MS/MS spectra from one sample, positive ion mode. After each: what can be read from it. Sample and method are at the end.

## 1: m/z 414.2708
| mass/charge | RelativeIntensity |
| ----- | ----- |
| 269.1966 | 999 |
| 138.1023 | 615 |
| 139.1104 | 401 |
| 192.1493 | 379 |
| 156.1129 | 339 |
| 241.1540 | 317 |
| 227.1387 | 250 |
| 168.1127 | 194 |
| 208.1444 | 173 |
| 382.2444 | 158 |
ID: Low-mass fragments fit 168.1127 C8H14N3O+, 156.1129 C7H14N3O+, 138.1023 C7H12N3+. No formula scored well. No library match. RT = 161 s

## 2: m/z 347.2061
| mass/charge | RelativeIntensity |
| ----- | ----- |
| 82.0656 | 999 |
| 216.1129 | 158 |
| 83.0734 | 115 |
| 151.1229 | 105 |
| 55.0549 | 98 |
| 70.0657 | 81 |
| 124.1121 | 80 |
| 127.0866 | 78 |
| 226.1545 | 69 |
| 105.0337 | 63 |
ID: Low-mass fragments fit 151.1229 C9H15N2+, 124.1121 C8H14N+, 82.0656 C5H8N+, 70.0657 C4H8N+, 55.0549 C4H7+. No formula scored well. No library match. RT = 175 s

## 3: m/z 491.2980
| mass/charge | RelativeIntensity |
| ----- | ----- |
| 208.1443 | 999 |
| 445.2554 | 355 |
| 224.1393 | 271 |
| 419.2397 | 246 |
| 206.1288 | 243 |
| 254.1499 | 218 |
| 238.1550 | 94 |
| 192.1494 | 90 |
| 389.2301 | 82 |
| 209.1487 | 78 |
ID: No formula scored well. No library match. RT = 135 s

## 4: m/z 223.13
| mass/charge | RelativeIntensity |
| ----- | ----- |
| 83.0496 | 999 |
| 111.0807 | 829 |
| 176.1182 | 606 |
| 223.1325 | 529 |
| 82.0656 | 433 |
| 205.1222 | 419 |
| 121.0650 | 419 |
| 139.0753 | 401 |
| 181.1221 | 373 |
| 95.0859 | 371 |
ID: Low-mass fragments fit 111.0807 C7H11O+, 95.0859 C7H11+, 83.0496 C5H7O+. No formula scored well. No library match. RT = 132 s

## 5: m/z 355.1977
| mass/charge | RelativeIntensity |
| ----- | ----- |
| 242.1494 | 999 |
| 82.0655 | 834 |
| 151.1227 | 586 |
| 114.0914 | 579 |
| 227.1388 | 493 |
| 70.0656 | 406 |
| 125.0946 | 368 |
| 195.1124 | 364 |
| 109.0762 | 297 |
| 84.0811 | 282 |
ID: Low-mass fragments fit 151.1227 C9H15N2+, 114.0914 C6H12NO+, 109.0762 C6H9N2+, 82.0655 C5H8N+, 70.0656 C4H8N+. No formula scored well. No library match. RT = 159 s

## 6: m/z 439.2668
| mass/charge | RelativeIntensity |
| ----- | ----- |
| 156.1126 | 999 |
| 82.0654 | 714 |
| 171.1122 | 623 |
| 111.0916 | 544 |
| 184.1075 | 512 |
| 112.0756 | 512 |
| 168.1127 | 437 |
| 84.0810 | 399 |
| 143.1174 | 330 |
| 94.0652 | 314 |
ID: Low-mass fragments fit 168.1127 C8H14N3O+, 156.1126 C7H14N3O+, 111.0916 C6H11N2+, 84.0810 C5H10N+, 82.0654 C5H8N+. No formula scored well. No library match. RT = 171 s

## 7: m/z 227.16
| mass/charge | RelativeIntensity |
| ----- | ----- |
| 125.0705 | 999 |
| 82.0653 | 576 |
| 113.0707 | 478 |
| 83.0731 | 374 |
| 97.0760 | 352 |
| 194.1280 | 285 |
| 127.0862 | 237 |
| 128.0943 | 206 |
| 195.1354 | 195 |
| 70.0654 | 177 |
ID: No formula scored well. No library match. RT = 176 s

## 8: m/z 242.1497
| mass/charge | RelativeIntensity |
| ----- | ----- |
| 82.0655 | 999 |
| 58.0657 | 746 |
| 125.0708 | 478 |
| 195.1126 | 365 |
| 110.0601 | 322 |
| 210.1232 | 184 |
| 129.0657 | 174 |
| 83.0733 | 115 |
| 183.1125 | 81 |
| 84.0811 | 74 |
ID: Low-mass fragments fit 129.0657 C5H9N2O2+, 110.0601 C6H8NO+, 84.0811 C5H10N+, 82.0655 C5H8N+, 58.0657 C3H8N+. No formula scored well. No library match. RT = 128 s

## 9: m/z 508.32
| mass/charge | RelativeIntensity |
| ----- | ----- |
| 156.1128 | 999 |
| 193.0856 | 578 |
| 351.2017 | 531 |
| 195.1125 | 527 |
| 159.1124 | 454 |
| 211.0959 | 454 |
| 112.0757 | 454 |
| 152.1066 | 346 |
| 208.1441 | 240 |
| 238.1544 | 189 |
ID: Low-mass fragments fit 156.1128 C7H14N3O+. No formula scored well. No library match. RT = 177 s

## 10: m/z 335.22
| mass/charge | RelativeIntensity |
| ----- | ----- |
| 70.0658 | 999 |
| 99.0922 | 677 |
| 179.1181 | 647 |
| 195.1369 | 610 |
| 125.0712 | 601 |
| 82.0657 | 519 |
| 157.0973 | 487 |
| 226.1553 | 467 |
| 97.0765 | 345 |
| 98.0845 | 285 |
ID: Low-mass fragments fit 157.0973 C7H13N2O2+, 125.0712 C6H9N2O+, 99.0922 C5H11N2+, 82.0657 C5H8N+, 70.0658 C4H8N+. No formula scored well. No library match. RT = 183 s

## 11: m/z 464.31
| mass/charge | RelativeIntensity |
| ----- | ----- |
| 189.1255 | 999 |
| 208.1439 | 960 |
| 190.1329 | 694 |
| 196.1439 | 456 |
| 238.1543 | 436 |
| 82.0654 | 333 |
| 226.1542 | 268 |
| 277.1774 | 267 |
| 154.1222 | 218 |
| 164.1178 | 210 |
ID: Low-mass fragments fit 164.1178 C9H14N3+, 82.0654 C5H8N+. No formula scored well. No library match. RT = 173 s

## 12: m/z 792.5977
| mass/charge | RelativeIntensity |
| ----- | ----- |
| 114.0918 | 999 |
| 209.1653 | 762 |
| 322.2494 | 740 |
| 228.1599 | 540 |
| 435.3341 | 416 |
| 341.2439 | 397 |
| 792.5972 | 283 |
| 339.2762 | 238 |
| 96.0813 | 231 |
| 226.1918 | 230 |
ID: Low-mass fragments fit 114.0918 C6H12NO+, 96.0813 C6H10N+. No formula scored well. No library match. RT = 144 s

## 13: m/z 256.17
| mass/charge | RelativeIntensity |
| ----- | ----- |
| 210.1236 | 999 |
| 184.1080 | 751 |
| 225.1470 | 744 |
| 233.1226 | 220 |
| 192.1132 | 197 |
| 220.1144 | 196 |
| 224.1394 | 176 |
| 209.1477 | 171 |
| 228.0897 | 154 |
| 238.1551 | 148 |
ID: No formula scored well. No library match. RT = 127 s

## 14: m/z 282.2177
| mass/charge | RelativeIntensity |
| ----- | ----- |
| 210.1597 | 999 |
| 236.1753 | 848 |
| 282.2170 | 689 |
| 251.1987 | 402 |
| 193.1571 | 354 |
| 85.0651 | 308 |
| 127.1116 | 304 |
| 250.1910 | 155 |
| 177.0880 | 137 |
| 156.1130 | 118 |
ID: Low-mass fragments fit 156.1130 C7H14N3O+, 85.0651 C5H9O+. No formula scored well. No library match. RT = 195 s

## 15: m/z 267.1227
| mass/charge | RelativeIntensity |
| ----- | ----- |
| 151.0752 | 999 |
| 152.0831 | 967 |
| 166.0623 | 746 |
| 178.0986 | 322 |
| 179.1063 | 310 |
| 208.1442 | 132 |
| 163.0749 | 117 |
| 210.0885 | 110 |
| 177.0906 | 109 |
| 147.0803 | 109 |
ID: No formula scored well. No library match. RT = 168 s

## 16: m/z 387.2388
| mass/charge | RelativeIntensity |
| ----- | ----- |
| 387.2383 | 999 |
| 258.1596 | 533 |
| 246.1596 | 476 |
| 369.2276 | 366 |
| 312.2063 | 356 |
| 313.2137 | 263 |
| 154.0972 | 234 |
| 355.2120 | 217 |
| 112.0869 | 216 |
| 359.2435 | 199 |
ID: Low-mass fragments fit 154.0972 C7H12N3O+, 112.0869 C5H10N3+. No formula scored well. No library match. RT = 180 s

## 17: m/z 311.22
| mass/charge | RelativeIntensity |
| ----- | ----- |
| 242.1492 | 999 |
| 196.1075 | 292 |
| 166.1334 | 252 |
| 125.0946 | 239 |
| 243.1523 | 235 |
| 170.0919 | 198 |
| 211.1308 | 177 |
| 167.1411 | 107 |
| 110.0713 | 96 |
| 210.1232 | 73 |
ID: Low-mass fragments fit 170.0919 C7H12N3O2+, 166.1334 C9H16N3+, 110.0713 C5H8N3+. No formula scored well. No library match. RT = 192 s

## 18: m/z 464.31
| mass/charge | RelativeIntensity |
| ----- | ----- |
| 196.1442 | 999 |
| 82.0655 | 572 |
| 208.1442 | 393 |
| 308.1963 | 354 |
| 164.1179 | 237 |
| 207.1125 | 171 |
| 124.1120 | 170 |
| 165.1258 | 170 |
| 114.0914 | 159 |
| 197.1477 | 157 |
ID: Low-mass fragments fit 164.1179 C9H14N3+, 124.1120 C8H14N+, 114.0914 C6H12NO+, 82.0655 C5H8N+. No formula scored well. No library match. RT = 150 s

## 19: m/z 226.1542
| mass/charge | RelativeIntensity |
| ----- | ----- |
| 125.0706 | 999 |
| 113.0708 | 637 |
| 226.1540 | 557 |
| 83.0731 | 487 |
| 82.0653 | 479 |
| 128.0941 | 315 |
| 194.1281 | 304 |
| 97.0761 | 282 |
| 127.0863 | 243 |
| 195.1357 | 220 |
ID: Low-mass fragments fit 113.0708 C5H9N2O+, 97.0761 C5H9N2+, 82.0653 C5H8N+. No formula scored well. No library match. RT = 188 s

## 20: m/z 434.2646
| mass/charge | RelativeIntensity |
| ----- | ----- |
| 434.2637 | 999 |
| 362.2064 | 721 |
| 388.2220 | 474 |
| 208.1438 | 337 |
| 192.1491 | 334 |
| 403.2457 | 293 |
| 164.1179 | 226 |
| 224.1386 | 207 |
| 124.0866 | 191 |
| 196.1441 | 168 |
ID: Low-mass fragments fit 164.1179 C9H14N3+, 124.0866 C6H10N3+. No formula scored well. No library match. RT = 177 s

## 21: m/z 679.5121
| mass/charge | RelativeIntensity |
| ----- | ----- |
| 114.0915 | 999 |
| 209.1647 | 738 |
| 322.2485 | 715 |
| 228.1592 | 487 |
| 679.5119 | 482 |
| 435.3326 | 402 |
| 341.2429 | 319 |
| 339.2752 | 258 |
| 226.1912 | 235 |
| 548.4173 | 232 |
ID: Low-mass fragments fit 114.0915 C6H12NO+. No formula scored well. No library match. RT = 136 s

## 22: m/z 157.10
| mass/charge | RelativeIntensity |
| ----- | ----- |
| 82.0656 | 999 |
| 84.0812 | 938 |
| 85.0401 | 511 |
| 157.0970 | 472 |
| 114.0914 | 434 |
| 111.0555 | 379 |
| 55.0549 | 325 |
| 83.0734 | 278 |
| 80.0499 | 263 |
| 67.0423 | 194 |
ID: Low-mass fragments fit 55.0549 C4H7+. No formula scored well. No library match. RT = 128 s

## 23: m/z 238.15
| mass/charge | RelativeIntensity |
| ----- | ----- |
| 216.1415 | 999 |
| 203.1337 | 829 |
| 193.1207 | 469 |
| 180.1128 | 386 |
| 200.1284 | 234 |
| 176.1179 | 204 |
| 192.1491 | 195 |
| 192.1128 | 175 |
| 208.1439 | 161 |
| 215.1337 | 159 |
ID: No formula scored well. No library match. RT = 125 s

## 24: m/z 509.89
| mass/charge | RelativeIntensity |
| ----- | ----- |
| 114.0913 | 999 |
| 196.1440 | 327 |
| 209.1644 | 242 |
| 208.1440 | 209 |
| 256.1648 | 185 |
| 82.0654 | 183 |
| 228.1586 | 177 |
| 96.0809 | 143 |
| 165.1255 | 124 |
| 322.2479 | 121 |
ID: Low-mass fragments fit 96.0809 C6H10N+, 82.0654 C5H8N+. No formula scored well. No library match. RT = 154 s

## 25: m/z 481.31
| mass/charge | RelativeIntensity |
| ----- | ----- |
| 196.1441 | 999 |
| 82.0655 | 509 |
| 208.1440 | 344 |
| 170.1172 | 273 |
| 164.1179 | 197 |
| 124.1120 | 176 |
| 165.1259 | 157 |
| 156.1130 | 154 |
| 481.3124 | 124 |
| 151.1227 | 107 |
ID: Low-mass fragments fit 164.1179 C9H14N3+, 156.1130 C7H14N3O+, 151.1227 C9H15N2+, 124.1120 C8H14N+, 82.0655 C5H8N+. No formula scored well. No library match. RT = 152 s

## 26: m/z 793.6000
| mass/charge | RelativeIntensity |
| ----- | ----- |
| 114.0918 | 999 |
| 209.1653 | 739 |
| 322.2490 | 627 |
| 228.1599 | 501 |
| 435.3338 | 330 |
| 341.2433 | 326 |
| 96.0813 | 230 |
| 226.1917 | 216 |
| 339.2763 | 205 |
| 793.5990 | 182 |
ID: Low-mass fragments fit 114.0918 C6H12NO+, 96.0813 C6H10N+. No formula scored well. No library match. RT = 144 s

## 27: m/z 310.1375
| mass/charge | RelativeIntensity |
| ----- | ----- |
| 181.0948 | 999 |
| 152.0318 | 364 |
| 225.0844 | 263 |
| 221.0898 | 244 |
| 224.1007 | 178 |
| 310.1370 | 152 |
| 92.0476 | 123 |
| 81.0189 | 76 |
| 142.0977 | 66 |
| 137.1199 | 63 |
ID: Low-mass fragments fit 142.0977 C6H12N3O+. No formula scored well. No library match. RT = 126 s

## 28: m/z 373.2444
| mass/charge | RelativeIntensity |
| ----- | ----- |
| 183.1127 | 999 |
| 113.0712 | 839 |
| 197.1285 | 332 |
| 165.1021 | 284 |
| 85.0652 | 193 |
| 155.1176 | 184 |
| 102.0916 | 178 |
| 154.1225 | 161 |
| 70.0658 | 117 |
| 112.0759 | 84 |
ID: Low-mass fragments fit 113.0712 C5H9N2O+, 112.0759 C6H10NO+, 102.0916 C5H12NO+, 85.0652 C5H9O+, 70.0658 C4H8N+. No formula scored well. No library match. RT = 134 s

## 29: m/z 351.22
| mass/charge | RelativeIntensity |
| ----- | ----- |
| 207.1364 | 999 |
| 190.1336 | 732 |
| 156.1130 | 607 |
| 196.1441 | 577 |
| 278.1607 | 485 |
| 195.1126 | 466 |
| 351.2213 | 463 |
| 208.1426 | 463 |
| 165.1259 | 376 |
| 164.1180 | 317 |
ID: Low-mass fragments fit 164.1180 C9H14N3+, 156.1130 C7H14N3O+. No formula scored well. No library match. RT = 157 s

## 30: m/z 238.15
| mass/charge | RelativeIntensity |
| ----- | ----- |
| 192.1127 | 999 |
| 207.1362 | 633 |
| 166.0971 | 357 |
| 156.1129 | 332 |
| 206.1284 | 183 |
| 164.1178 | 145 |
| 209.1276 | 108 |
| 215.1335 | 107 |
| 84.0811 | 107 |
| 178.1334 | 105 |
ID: No formula scored well. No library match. RT = 159 s

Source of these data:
Source: Euphorbiaceae
Mass spectrometer: Q-Exactive Plus
Preparation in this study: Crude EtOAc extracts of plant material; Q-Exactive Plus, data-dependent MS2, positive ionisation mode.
Extract: ethyl acetate
Method: Q-Exactive Plus, ddMS2, positive mode
Material: plant crude extract
Setting: New Caledonia
Title: New Caledonian Euphorbiaceae part1
